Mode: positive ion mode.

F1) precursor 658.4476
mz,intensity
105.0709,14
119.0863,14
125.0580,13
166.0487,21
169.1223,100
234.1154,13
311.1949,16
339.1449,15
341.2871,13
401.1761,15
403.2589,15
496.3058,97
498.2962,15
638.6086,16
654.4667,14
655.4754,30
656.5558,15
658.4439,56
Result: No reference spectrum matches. No confident formula. Low-mass fragments fit 169.1223 C10H17O2+, 119.0863 C9H11+. Retention 12.6 min.

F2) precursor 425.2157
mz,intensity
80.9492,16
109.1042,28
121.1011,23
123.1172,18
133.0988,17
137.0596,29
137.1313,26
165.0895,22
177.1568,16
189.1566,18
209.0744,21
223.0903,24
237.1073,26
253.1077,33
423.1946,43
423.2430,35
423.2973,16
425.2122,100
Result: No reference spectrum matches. No confident formula. Low-mass fragments fit 123.1172 C9H15+, 121.1011 C9H13+. Retention 12.7 min.

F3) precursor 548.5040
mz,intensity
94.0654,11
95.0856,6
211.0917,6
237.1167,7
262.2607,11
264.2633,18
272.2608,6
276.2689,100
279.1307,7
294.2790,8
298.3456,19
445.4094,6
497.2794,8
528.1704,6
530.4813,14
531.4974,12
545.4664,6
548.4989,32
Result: Probably Cer 35:3;O2, C35H65NO3, as [M+H]+. Confidence 0.75. Retention 12.7 min.
Annotated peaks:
94.0654 C6H8N+
95.0856 C7H11+
276.2689 C19H34N+
294.2790 C19H36NO+
298.3456 C20H44N+
548.4989 precursor

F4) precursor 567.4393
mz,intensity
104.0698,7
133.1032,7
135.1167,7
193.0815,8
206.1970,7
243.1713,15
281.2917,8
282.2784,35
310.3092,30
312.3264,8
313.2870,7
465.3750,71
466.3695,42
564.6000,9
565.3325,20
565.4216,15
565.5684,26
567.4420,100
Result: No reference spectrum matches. No confident formula. Low-mass fragments fit 135.1167 C10H15+, 104.0698 C4H10NO2+. Retention 12.6 min.

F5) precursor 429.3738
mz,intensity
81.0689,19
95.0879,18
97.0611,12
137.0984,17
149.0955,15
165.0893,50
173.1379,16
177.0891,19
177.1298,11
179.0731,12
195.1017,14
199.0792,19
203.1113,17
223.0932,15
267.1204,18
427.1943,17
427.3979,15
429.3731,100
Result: The ion is C29H49O2+. This scan alone may not settle the call. Much of the strong signal is not assigned to this ion. Retention 12.7 min.

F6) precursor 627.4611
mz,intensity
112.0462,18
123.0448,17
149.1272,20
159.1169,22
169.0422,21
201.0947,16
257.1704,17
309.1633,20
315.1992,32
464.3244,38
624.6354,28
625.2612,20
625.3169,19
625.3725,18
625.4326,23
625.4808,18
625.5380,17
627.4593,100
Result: Ion formula probably C37H64NaO6+. This scan alone may not settle the call. Retention 12.6 min.

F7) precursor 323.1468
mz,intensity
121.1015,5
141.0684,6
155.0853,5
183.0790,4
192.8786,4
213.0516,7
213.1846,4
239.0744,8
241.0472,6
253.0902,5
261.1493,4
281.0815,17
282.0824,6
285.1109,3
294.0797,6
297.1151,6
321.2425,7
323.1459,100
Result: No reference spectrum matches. No confident formula. Low-mass fragments fit 155.0853 C12H11+, 121.1015 C9H13+. Retention 12.7 min.

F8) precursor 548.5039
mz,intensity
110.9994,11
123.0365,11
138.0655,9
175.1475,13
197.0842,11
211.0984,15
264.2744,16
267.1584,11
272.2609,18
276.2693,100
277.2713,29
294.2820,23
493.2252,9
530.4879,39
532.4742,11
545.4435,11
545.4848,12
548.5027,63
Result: Probably Cer 35:3;O2, C35H65NO3, as [M+H]+. Retention 12.7 min.

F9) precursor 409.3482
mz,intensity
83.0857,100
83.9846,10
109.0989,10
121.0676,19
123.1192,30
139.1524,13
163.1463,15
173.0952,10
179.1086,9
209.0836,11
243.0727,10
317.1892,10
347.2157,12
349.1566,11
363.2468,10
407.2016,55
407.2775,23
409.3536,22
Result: Ion formula probably C29H45O+. This scan alone may not settle the call. Retention 12.6 min.

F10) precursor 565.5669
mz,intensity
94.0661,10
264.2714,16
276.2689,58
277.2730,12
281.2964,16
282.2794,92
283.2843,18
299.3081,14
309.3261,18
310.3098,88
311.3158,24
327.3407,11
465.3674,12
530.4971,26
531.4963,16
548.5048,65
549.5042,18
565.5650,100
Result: [M+H]+ of C36H72N2O2; a weak lead is N-[2-(hexadecanoylamino)ethyl]octadecanamide, CCCCCCCCCCCCCCCCCC(=O)NCCNC(=O)CCCCCCCCCCCCCCC or something close to it. Confidence 0.62. Retention 12.7 min.
Candidates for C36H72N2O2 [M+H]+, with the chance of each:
N-[2-(hexadecanoylamino)ethyl]octadecanamide, CCCCCCCCCCCCCCCCCC(=O)NCCNC(=O)CCCCCCCCCCCCCCC, p=0.62
not listed, p=0.38
Annotated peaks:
276.2689 C19H34N+
281.2964 C18H37N2+
282.2794 C18H36NO+
309.3261 C20H41N2+
310.3098 C20H40NO+
565.5650 precursor

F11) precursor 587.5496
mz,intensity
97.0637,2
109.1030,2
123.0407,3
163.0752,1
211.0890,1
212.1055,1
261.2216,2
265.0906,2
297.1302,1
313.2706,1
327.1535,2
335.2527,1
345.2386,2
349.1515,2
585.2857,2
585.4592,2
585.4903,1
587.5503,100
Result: Ion formula probably C36H72N2NaO2+. Another ion of the same compound would help confirm this. Retention 12.7 min.

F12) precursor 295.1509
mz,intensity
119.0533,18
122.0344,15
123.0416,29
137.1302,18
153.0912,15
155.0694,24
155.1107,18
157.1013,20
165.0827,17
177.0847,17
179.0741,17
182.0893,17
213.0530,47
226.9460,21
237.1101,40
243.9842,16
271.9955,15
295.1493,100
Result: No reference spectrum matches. No confident formula. Low-mass fragments fit 157.1013 C12H13+, 122.0344 C5H4N3O+. Retention 12.7 min.

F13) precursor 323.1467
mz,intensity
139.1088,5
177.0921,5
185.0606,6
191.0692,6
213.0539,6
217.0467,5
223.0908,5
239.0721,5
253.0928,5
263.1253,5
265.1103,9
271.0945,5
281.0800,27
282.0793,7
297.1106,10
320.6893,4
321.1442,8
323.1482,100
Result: Ion formula probably C15H24NaO6+. Retention 12.7 min.

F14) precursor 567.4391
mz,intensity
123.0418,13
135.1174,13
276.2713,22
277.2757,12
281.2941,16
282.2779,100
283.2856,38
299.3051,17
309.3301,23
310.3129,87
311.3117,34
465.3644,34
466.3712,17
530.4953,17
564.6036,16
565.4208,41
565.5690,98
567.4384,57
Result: Ion formula probably C35H60NaO4+. This scan alone may not settle the call. Much of the strong signal is not assigned to this ion. Retention 12.7 min.

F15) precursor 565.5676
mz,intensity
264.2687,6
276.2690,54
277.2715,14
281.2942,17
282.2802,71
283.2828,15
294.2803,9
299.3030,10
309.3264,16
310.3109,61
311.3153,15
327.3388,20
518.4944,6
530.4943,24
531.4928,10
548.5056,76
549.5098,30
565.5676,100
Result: The ion is C36H73N2O2+. Confidence 1.00. Retention 12.7 min.
Annotated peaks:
264.2687 C18H34N+
276.2690 C19H34N+
281.2942 C18H37N2+
282.2802 C18H36NO+
294.2803 C19H36NO+
309.3264 C20H41N2+
310.3109 C20H40NO+
565.5676 precursor

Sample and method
Sample origin: Citrus sinensis
Instrument: maXis 4G
Preparation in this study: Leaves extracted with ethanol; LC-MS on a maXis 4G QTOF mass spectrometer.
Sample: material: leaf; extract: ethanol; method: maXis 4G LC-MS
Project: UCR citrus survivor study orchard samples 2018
